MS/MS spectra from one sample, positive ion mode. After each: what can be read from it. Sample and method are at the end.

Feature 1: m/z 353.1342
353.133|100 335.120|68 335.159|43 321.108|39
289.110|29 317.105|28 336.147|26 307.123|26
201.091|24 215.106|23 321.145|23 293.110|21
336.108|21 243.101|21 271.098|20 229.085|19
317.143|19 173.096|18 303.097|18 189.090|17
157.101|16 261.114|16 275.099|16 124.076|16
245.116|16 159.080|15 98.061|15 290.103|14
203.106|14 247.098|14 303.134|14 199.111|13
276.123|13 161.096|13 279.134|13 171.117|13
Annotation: Losses from the precursor: NH3 to 336.108. Low-mass fragments fit 157.101 C12H13+, 124.076 C7H10NO+, 98.061 C5H8NO+. No formula scored well. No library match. Retention time: 203 s.

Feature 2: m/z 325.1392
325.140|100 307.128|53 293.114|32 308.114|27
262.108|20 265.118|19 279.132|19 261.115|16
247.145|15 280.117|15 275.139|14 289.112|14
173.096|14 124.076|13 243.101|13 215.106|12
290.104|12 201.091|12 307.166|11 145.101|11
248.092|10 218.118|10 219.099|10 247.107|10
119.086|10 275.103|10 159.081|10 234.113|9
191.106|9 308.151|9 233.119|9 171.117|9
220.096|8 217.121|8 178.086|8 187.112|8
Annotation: The ion is C15H21N2O6+. This scan alone may not settle the call. Retention time: 197 s.
Fragment ions: 325.140 C15H21N2O6+ precursor; 308.114 C15H18NO6+ (NH3 lost); 293.114 C14H17N2O5+ (CH4O lost); 290.104 C15H16NO5+ (H2O + NH3 lost); 275.103 C14H15N2O4+ (CH6O2 lost); 265.118 C13H17N2O4+ (C2H4O2 lost); 262.108 C14H16NO4+ (CH5NO2 lost); 248.092 C13H14NO4+ (C2H7NO2 lost); 247.145 C14H19N2O2+ (CH2O4 lost); 234.113 C13H16NO3+ (C2H5NO3 lost); 219.099 C8H15N2O5+; 218.118 C13H16NO2+; 201.091 C13H13O2+; 187.112 C13H15O+; 178.086 C10H12NO2+; 173.096 C12H13O+; 171.117 C13H15+; 159.081 C11H11O+; 145.101 C11H13+; 124.076 C7H10NO+; 119.086 C9H11+

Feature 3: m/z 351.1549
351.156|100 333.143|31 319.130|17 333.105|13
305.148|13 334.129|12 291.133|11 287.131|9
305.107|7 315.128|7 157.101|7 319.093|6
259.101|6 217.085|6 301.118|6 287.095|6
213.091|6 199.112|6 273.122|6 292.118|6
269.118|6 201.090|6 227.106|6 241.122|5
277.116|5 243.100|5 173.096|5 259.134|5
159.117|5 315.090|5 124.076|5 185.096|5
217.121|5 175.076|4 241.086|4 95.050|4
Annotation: Best ion formula, uncertain: C17H23N2O6+. Retention time: 196 s.

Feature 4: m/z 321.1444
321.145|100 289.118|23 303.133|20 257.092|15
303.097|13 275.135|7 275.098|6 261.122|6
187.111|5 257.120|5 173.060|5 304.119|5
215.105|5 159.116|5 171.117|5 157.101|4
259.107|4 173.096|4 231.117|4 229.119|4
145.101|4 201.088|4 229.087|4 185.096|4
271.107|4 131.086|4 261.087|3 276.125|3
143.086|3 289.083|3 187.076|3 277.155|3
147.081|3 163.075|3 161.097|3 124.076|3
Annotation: The ion is C16H21N2O5+. Retention time: 194 s.

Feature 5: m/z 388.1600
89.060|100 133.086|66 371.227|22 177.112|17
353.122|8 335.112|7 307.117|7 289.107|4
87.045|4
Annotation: Ion C17H26NO9+, likely [M+NH4]+ of C17H22O9; structure open. Retention time: 203 s.
Fragment ions: 177.112 C8H17O4+; 133.086 C6H13O3+; 89.060 C4H9O2+; 87.045 C4H7O2+

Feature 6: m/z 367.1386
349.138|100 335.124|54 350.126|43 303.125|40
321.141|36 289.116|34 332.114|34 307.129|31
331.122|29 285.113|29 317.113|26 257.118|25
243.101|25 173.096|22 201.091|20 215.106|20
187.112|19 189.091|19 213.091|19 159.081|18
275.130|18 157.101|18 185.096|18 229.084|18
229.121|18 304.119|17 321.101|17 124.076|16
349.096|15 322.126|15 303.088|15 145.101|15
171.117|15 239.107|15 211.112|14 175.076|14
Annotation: Ion C18H23O8+, likely [M+H]+ of C18H22O8; structure open. Retention time: 204 s.

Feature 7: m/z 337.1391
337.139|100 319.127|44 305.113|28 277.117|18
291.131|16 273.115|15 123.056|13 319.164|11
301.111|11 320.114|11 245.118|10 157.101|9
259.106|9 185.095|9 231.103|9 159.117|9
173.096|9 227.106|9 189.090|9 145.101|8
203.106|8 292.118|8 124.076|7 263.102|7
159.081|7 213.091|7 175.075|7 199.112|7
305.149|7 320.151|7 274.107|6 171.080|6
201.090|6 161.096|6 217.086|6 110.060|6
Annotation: Best ion formula, uncertain: C16H21N2O6+. Retention time: 208 s.
Fragment ions: 337.139 C16H21N2O6+ precursor; 320.114 C16H18NO6+ (NH3 lost); 305.113 C15H17N2O5+ (CH4O lost); 274.107 C15H16NO4+ (CH5NO2 lost); 259.106 C11H17NO6+•; 245.118 C15H17O3+ (CH4N2O3 lost); 231.103 C14H15O3+; 217.086 C13H13O3+; 213.091 C14H13O2+; 199.112 C14H15O+; 173.096 C12H13O+; 171.080 C12H11O+; 161.096 C11H13O+; 159.117 C12H15+; 159.081 C11H11O+; 157.101 C12H13+; 145.101 C11H13+; 124.076 C7H10NO+; 123.056 C6H7N2O+; 110.060 C6H8NO+

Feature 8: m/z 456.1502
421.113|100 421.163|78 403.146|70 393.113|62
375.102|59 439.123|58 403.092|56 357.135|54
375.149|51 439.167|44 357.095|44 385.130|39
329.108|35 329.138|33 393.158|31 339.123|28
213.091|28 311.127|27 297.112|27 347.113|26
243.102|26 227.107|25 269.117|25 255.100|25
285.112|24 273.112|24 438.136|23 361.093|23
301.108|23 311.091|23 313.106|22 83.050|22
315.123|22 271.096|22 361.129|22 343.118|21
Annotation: Best ion formula, uncertain: C20H26NO11+. This scan alone may not settle the call. Retention time: 206 s.

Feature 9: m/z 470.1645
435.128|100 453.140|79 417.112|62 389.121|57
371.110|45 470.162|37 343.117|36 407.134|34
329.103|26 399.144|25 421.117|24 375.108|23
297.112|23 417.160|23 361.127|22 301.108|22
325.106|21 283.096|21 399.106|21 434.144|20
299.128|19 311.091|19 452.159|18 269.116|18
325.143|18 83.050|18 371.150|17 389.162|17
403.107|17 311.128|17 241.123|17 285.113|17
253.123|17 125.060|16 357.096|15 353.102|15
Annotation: Best ion formula, uncertain: C21H28NO11+. Retention time: 201 s.

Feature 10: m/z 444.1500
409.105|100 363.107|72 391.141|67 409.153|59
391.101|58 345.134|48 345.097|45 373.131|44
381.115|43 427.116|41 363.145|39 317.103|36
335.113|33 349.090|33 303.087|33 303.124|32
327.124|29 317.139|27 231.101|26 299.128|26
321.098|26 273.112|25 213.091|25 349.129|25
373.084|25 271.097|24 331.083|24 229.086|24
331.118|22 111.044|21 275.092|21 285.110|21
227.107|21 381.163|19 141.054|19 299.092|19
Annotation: Ion C19H26NO11+, likely [M+NH4]+ of C19H22O11; structure open. Retention time: 198 s.
Fragment ions: 363.107 C18H19O8+ (CH7NO3 lost); 349.129 C18H21O7+ (CH5NO4 lost); 345.097 C18H17O7+ (CH9NO4 lost); 335.113 C17H19O7+; 331.118 C18H19O6+; 331.083 C17H15O7+; 321.098 C16H17O7+; 317.139 C18H21O5+; 317.103 C17H17O6+; 303.124 C17H19O5+; 303.087 C16H15O6+; 299.128 C18H19O4+; 299.092 C17H15O5+; 275.092 C15H15O5+; 273.112 C16H17O4+; 271.097 C16H15O4+; 231.101 C14H15O3+; 229.086 C14H13O3+; 227.107 C15H15O2+; 213.091 C14H13O2+; 141.054 C7H9O3+; 111.044 C6H7O2+

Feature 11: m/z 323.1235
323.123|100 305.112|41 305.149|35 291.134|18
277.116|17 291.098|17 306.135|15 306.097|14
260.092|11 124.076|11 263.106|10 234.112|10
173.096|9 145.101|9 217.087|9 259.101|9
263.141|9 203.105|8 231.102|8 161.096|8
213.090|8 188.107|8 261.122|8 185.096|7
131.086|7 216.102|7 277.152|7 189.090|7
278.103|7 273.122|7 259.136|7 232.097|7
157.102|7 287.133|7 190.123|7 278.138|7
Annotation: Best ion formula, uncertain: C15H19N2O6+. Retention time: 190 s.

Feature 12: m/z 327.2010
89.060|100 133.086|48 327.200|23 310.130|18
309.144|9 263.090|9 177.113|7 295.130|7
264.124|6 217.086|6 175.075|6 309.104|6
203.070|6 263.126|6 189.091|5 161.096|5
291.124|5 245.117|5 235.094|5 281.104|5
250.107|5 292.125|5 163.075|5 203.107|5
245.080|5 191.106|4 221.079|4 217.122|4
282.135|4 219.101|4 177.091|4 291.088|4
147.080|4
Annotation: [M+H]+ of C14H30O8; a weak lead is heptaethylene glycol, OCCOCCOCCOCCOCCOCCOCCO or something close to it. Retention time: 196 s.
Fragment ions: 327.200 C14H31O8+ precursor; 177.113 C8H17O4+; 177.091 C11H13O2+; 175.075 C11H11O2+; 163.075 C10H11O2+; 161.096 C11H13O+; 147.080 C10H11O+; 133.086 C6H13O3+; 89.060 C4H9O2+
Candidates for C14H30O8 [M+H]+, with the chance of each: heptaethylene glycol, OCCOCCOCCOCCOCCOCCOCCO (0.14); other (0.86)

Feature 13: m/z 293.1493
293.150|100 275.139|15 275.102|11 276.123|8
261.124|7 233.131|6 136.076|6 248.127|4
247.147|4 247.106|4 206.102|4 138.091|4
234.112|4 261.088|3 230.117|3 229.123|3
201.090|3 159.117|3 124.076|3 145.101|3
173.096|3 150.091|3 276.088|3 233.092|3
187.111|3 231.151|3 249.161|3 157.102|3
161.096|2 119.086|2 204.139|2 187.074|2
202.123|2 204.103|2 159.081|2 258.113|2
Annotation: The ion is C15H21N2O4+. Retention time: 194 s.
Fragment ions: 293.150 C15H21N2O4+ precursor; 276.123 C15H18NO4+ (NH3 lost); 261.124 C14H17N2O3+ (CH4O lost); 258.113 C15H16NO3+ (H2O + NH3 lost); 249.161 C14H21N2O2+ (CO2 lost); 234.112 C13H16NO3+ (C2H5NO lost); 233.092 C12H13N2O3+ (C3H8O lost); 204.139 C13H18NO+ (C2H3NO3 lost); 204.103 C12H14NO2+ (C3H7NO2 lost); 202.123 C13H16NO+ (C2H5NO3 lost); 187.111 C13H15O+; 173.096 C12H13O+; 161.096 C11H13O+; 159.117 C12H15+; 159.081 C11H11O+; 157.102 C12H13+; 150.091 C9H12NO+; 145.101 C11H13+; 138.091 C8H12NO+; 136.076 C8H10NO+; 124.076 C7H10NO+; 119.086 C9H11+

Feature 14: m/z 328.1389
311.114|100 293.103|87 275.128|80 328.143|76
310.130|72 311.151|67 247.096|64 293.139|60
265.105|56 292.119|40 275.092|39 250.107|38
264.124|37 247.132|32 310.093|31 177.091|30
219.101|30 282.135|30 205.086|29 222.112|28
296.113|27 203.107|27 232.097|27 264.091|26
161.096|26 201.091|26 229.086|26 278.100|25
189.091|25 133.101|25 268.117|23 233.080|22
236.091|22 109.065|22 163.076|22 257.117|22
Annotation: Losses from the precursor: NH3 to 311.114, H2O to 310.130, H2O + NH3 to 293.103, 2 H2O to 292.119. Low-mass fragments fit 133.101 C10H13+, 109.065 C7H9O+. No formula scored well. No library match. Retention time: 202 s.

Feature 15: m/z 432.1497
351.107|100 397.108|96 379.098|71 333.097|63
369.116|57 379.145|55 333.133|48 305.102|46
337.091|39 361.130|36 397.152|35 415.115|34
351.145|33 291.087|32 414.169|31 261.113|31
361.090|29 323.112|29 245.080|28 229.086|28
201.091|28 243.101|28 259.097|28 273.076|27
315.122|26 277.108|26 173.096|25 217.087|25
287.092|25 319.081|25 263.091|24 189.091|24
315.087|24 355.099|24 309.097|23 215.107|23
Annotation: The ion is C18H26NO11+. Another ion of the same compound would help confirm this. Retention time: 190 s.

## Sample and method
Source given for the study: environmental samples
Instrument: Q Exactive
Preparation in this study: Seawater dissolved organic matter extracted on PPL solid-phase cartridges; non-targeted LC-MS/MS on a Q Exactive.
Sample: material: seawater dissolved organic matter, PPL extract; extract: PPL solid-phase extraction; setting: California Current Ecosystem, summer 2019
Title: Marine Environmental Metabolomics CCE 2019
